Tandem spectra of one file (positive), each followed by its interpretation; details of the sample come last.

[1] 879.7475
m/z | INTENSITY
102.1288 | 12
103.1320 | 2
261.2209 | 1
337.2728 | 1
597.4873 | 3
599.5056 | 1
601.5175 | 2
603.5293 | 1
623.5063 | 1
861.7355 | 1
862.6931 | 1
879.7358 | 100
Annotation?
Ion formula probably C55H100NaO6+. tR 10.1 min.

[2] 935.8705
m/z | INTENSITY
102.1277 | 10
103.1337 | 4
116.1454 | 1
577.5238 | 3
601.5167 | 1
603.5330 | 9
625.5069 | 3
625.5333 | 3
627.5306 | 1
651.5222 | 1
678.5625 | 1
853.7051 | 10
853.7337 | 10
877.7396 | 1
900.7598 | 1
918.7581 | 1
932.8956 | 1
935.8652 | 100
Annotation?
By mass alone: 102.1277 C6H16N+. tR 10.4 min.

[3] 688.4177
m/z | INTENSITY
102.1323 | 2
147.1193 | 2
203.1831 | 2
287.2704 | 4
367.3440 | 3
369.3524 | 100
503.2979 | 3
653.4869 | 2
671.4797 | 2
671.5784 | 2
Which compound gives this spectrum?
Formula candidates: C33H64NNaO10P+ 0.08. tR 10.6 min.

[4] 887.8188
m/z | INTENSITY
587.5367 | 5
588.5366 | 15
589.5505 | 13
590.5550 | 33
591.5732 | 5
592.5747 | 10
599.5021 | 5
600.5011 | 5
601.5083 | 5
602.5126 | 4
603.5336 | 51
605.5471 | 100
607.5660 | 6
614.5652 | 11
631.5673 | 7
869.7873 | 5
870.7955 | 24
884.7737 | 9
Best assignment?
Ion formula probably C57H108NO5+. The selected precursor is its M+1 isotope peak. Confidence 0.79. tR 10.8 min.

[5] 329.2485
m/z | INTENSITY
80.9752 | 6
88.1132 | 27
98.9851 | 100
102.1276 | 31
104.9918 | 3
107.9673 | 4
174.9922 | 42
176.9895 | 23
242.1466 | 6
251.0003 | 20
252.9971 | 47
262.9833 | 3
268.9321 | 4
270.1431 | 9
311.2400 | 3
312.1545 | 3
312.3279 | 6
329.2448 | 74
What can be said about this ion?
By mass alone: 102.1276 C6H16N+, 88.1132 C5H14N+. tR 12.0 min.

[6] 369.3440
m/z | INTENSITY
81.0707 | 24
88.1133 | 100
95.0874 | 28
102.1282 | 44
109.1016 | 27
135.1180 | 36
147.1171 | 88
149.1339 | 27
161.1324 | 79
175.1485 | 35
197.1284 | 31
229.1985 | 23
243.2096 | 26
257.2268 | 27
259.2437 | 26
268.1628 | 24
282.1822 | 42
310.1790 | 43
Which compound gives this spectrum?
By mass alone: 161.1324 C12H17+, 147.1171 C11H15+, 135.1180 C10H15+, 109.1016 C8H13+, 102.1282 C6H16N+, 81.0707 C6H9+. tR 16.9 min.

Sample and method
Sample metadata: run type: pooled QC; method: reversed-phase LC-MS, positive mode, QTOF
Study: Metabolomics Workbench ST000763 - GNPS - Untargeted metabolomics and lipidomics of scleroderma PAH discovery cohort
